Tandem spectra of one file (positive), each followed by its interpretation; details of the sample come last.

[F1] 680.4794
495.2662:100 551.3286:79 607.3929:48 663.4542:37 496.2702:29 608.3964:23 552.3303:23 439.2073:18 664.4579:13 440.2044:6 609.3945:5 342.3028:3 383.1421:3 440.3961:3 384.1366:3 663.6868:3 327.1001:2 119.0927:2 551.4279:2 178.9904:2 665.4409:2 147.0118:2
[M+NH4]+ of C42H63O4P, probably Tris(2,4-di-tert-butylphenyl)phosphate, CC(C)(C)c1ccc(OP(=O)(Oc2ccc(C(C)(C)C)cc2C(C)(C)C)Oc2ccc(C(C)(C)C)cc2C(C)(C)C)c(C(C)(C)C)c1. Likely class: Organic phosphoric acids and derivatives. Estimated probability 0.80. Retention 11.1 min.
Assigned peaks: 495.2662 = C30H40O4P+ loss of C12H27N; 551.3286 = C34H48O4P+ loss of C8H19N; 607.3929 = C38H56O4P+ loss of C4H11N; 663.4542 = C42H64O4P+ loss of NH3
Possible structures for C42H63O4P [M+NH4]+ (probability): Tris(2,4-di-tert-butylphenyl)phosphate, CC(C)(C)c1ccc(OP(=O)(Oc2ccc(C(C)(C)C)cc2C(C)(C)C)Oc2ccc(C(C)(C)C)cc2C(C)(C)C)c(C(C)(C)C)c1: 80%; other: 20%

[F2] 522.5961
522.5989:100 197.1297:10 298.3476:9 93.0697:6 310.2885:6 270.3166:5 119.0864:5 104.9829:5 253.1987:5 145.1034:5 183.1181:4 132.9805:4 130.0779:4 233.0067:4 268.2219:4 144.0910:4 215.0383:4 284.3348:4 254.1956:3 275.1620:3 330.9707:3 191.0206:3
Best ion formula, uncertain: C36H76N+. Retention 10.7 min.

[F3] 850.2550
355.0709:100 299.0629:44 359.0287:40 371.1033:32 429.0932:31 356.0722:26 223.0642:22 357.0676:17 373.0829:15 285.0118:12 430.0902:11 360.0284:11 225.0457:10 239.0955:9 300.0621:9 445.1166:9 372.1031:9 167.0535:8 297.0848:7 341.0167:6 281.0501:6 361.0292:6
Likely siloxane background ion. Estimated probability 0.95. Retention 10.4 min.

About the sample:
Mass spectrometer: maXis
Method: positive ESI, C18 RP-UPLC, maXis Impact, methanol blank
Run type: blank
